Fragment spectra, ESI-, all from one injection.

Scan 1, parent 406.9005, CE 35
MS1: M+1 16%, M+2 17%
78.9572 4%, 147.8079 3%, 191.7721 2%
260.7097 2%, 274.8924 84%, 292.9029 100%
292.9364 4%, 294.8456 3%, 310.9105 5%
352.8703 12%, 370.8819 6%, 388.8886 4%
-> Likely inorganic or metal-containing ion. Estimated probability 0.80. Elutes at 22.4 min.

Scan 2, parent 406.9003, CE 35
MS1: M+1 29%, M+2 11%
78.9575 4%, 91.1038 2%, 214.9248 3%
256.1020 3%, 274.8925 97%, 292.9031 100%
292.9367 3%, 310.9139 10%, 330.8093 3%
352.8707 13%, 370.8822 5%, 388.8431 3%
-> Likely inorganic or metal-containing ion. Estimated probability 0.80. Elutes at 21.9 min.

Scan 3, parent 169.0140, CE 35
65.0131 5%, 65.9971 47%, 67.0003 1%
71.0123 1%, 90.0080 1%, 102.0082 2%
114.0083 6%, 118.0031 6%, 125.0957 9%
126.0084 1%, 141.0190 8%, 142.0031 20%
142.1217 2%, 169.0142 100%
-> Reads as magnesium adduct ion (MgC7H3N3O-). Estimated probability 0.65. Elutes at 26.0 min.

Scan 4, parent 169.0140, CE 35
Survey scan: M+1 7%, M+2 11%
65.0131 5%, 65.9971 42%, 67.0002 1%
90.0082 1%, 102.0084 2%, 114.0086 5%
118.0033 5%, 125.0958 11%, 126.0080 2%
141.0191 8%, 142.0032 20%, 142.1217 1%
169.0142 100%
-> Reads as magnesium adduct ion (MgC7H3N3O-). Estimated probability 0.65. Elutes at 26.5 min.

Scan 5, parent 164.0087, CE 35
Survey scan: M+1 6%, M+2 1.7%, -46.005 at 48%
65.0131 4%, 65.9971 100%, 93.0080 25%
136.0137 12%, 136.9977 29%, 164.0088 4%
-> Reads as magnesium adduct ion (MgC5H4N2O3-). Estimated probability 0.56. Elutes at 26.4 min.

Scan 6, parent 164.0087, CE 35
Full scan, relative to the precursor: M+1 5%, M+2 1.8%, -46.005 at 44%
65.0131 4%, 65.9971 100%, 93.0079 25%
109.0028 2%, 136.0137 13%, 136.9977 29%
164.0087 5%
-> Reads as magnesium adduct ion (MgC5H4N2O3-). Estimated probability 0.56. Elutes at 24.1 min.

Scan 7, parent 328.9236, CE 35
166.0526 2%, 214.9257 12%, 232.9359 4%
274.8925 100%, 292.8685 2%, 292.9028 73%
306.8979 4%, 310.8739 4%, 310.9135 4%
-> Likely inorganic or metal-containing ion. Estimated probability 0.80. Elutes at 21.8 min.

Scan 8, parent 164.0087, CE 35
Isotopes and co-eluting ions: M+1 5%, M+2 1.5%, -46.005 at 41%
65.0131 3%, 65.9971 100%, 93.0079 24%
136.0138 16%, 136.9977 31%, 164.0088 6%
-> Reads as magnesium adduct ion (MgC5H4N2O3-). Estimated probability 0.56. Elutes at 23.7 min.

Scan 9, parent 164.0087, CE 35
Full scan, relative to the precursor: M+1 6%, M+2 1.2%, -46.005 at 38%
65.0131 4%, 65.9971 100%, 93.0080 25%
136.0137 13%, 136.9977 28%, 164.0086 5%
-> Reads as magnesium adduct ion (MgC5H4N2O3-). Estimated probability 0.56. Elutes at 24.5 min.

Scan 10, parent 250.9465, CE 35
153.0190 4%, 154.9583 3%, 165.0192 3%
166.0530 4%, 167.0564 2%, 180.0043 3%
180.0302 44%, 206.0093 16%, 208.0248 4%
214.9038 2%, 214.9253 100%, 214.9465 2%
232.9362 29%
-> Likely inorganic or metal-containing ion. A better scan would help confirm this. Estimated probability 0.78. Elutes at 22.8 min.

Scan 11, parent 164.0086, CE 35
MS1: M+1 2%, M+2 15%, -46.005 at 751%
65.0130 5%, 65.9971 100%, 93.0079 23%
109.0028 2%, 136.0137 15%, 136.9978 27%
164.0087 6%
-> Reads as magnesium adduct ion (MgC5H4N2O3-). Estimated probability 0.56. Elutes at 23.0 min.

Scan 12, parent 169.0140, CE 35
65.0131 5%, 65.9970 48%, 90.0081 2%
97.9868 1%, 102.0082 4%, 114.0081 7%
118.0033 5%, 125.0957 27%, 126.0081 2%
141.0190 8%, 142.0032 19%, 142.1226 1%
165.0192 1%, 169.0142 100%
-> Reads as magnesium adduct ion (MgC7H3N3O-). Estimated probability 0.65. Elutes at 23.8 min.

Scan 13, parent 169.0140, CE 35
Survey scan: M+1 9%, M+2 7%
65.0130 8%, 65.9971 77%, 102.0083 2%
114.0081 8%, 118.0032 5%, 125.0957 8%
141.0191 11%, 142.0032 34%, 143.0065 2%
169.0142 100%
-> Reads as magnesium adduct ion (MgC7H3N3O-). Estimated probability 0.65. Elutes at 23.0 min.

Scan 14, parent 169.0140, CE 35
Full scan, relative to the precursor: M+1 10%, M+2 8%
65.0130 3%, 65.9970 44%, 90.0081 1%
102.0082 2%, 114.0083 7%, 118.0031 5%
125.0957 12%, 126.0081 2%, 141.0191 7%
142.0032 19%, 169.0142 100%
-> Reads as magnesium adduct ion (MgC7H3N3O-). Estimated probability 0.65. Elutes at 25.5 min.

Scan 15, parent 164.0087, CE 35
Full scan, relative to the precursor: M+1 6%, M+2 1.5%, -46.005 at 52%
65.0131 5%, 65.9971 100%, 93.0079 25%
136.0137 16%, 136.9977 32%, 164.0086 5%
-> Reads as magnesium adduct ion (MgC5H4N2O3-). Estimated probability 0.56. Elutes at 23.4 min.

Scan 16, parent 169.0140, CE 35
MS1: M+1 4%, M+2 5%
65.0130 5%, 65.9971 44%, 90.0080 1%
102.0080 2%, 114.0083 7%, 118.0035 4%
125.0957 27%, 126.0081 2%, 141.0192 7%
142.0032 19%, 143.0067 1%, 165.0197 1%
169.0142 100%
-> Reads as magnesium adduct ion (MgC7H3N3O-). Estimated probability 0.65. Elutes at 24.2 min.

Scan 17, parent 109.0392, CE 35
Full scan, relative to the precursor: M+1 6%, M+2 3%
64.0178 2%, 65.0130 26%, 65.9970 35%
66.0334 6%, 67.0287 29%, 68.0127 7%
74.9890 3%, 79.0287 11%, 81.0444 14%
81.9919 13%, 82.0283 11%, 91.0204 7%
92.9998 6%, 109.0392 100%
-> Reads as magnesium adduct ion (MgC4H7NO-). Estimated probability 0.63. Elutes at 22.5 min.

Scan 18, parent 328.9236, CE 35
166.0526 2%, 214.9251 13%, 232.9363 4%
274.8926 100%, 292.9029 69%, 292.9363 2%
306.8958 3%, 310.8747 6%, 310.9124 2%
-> Likely inorganic or metal-containing ion. Estimated probability 0.80. Elutes at 22.7 min.

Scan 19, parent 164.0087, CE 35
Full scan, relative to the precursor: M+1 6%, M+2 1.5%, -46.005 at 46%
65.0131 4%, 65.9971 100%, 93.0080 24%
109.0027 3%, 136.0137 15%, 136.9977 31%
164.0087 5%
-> Reads as magnesium adduct ion (MgC5H4N2O3-). Estimated probability 0.56. Elutes at 25.6 min.

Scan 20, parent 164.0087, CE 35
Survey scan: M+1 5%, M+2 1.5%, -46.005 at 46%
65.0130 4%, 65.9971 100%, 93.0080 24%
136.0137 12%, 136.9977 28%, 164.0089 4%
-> Reads as magnesium adduct ion (MgC5H4N2O3-). Estimated probability 0.56. Elutes at 26.0 min.

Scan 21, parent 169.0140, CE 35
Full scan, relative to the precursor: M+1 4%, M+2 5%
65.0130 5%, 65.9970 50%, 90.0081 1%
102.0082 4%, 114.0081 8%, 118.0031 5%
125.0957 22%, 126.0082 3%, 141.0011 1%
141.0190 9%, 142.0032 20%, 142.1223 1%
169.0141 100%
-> Reads as magnesium adduct ion (MgC7H3N3O-). Estimated probability 0.65. Elutes at 24.6 min.

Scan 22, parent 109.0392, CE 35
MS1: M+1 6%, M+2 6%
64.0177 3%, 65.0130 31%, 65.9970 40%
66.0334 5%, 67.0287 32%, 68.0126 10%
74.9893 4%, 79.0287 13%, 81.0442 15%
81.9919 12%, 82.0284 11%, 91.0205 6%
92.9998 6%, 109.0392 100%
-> Reads as magnesium adduct ion (MgC4H7NO-). Estimated probability 0.63. Elutes at 22.2 min.

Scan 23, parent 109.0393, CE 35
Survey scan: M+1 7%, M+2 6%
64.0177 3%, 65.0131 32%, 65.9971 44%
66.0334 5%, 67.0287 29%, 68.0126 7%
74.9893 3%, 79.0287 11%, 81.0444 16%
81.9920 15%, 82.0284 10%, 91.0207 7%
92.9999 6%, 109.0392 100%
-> Reads as magnesium adduct ion (MgC4H7NO-). Estimated probability 0.63. Elutes at 21.8 min.

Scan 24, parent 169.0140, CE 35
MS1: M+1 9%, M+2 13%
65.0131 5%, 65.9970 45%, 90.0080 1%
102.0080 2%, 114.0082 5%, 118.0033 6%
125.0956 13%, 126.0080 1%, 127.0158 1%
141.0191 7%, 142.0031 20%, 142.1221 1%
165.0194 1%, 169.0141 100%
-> Reads as magnesium adduct ion (MgC7H3N3O-). Estimated probability 0.65. Elutes at 25.1 min.

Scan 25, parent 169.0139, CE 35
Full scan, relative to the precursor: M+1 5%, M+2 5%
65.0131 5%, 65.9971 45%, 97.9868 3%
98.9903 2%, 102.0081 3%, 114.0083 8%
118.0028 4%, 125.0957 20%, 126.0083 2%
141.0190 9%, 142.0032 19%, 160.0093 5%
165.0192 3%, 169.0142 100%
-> Reads as magnesium adduct ion (MgC7H3N3O-). Estimated probability 0.65. Elutes at 23.4 min.

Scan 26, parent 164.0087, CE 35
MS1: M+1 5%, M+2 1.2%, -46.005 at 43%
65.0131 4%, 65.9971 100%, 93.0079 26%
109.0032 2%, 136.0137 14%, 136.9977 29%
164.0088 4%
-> Reads as magnesium adduct ion (MgC5H4N2O3-). Estimated probability 0.56. Elutes at 24.9 min.

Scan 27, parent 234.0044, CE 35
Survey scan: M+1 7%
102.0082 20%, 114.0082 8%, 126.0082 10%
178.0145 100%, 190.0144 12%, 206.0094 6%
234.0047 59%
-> Ion formula probably C10H4NO6-. Estimated probability 0.61. Elutes at 23.6 min.

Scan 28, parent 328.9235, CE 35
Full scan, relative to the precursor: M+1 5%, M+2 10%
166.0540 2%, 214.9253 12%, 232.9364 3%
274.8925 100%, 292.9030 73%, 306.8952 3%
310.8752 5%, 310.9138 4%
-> Likely inorganic or metal-containing ion. Estimated probability 0.80. Elutes at 22.3 min.

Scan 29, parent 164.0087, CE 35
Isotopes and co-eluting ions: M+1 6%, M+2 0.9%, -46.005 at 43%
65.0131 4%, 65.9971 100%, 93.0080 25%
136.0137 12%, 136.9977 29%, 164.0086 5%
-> Reads as magnesium adduct ion (MgC5H4N2O3-). Estimated probability 0.56. Elutes at 25.3 min.

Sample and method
Sample metadata: a blank or control run
